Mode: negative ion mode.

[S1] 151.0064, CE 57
strong (>30%): 80.964 [HO3S-]
medium (5-30%): 79.956
What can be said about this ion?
Likely 3-oxobutane-1-sulfonic acid, CC(=O)CCS(=O)(=O)O (C4H8O4S, [M-H]-). Likely class: Organic sulfonic acids and derivatives. Eluted at 90 s.
Structure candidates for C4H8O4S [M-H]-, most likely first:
- 3-oxobutane-1-sulfonic acid, CC(=O)CCS(=O)(=O)O: 0.71
- not listed: 0.29

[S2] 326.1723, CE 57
strong (>30%): 326.172 [precursor] 116.071 [C5H10NO2-] 112.985
medium (5-30%): 68.995 171.149 [C9H19N2O-]
Which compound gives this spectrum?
Likely formula C15H25N3O5 ([M-H]-, ion C15H24N3O5-). A better scan would help confirm this. Eluted at 90 s.
Structure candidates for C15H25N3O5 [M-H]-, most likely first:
- CC(C)C(NC(=O)C(NC(=O)C1CCC(=O)N1)C(C)C)C(=O)O (in silico): 0.17
- not listed: 0.83

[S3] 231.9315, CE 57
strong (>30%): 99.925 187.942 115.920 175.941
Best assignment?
Likely inorganic or metal-containing ion. Eluted at 91 s.

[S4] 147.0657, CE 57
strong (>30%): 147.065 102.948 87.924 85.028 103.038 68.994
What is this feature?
Composition C6H11O4-; not identified further. A better scan would help confirm this. Some main peaks are unassigned, so the spectrum may be mixed. The spectrum may be mixed. Eluted at 91 s.

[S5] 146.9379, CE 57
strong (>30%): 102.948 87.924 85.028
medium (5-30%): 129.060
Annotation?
Likely inorganic or metal-containing ion. The spectrum may be mixed. Eluted at 91 s.

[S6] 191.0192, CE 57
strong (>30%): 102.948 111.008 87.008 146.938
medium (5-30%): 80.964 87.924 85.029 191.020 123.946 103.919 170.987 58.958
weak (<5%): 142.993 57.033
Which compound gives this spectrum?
Composition C6H7O7-; not identified further. A better scan would help confirm this. Some main peaks are unassigned, so the spectrum may be mixed. The spectrum may be mixed. Eluted at 92 s.

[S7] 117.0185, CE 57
strong (>30%): 73.029 [C3H5O2-] 99.925
medium (5-30%): 117.019 [precursor] 99.008 [C4H3O3-]
weak (<5%): 89.007
Best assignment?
Likely Succinic acid, O=C(O)CCC(=O)O (C4H6O4, [M-H]-). Eluted at 92 s.
Structure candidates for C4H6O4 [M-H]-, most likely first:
- Succinic acid, O=C(O)CCC(=O)O: 0.75
- not listed: 0.25

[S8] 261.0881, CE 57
strong (>30%): 261.088 [precursor] 146.060 [C9H8NO-] 70.029 [C3H4NO-] 217.097 [C12H13N2O2-]
Best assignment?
Tentatively O=C(O)CC1NC(=O)C(Cc2ccccc2)NC1=O or a related isomer (C13H14N2O4, [M-H]-). Eluted at 93 s.
Structure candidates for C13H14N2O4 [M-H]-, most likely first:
- O=C(O)CC1NC(=O)C(Cc2ccccc2)NC1=O: 0.66
- 6-amino-3-benzyl-1,4-oxazocane-2,5,8-trione, NC1CC(=O)OC(=O)C(Cc2ccccc2)NC1=O: 0.05
- not listed: 0.29

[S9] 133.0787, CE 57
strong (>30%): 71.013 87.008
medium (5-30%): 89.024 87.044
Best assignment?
No formula scored well. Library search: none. The spectrum may be mixed. Eluted at 93 s.

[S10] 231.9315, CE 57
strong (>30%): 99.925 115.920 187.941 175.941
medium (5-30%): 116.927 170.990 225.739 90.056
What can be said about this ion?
Likely inorganic or metal-containing ion. Eluted at 95 s.

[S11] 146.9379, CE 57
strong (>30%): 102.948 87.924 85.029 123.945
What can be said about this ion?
Likely inorganic or metal-containing ion. Eluted at 96 s.

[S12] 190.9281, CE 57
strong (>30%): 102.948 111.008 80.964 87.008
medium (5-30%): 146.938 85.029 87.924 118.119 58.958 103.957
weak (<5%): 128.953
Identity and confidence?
Likely inorganic or metal-containing ion. The spectrum may be mixed. Eluted at 96 s.

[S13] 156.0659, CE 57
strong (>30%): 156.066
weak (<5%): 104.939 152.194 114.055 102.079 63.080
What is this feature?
Best ion formula, uncertain: C7H10NO3-. Eluted at 97 s.

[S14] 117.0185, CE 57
strong (>30%): 73.029 [C3H5O2-] 99.925 117.018 [precursor]
medium (5-30%): 99.008 [C4H3O3-] 84.009 74.042
Annotation?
Likely Succinic acid, O=C(O)CCC(=O)O (C4H6O4, [M-H]-). Eluted at 97 s.
Structure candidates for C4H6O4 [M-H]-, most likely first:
- Succinic acid, O=C(O)CCC(=O)O: 0.75
- not listed: 0.25

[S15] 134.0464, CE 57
strong (>30%): 134.046 [precursor] 107.035 [C4H3N4-]
medium (5-30%): 92.024 [C4H2N3-]
weak (<5%): 65.013 [C3HN2-]
Best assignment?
Tentatively Adenine, Nc1nc[nH]c2ncnc1-2 (C5H5N5, [M-H]-). A better scan would help confirm this. Eluted at 104 s.
Structure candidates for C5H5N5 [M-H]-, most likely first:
- Adenine, Nc1nc[nH]c2ncnc1-2: 0.61
- not listed: 0.39

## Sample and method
Acquired on: Thermo Q Exactive HF hybrid Orbitrap
Preparation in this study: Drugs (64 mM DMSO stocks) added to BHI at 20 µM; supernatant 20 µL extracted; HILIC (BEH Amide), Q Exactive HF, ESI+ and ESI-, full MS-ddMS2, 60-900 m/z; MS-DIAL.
This injection: material: bacterial growth medium; treatment: Ozagrelhydrochloride; medium: Brain Heart Infusion; run type: medium control; dose: 20 µM
Project: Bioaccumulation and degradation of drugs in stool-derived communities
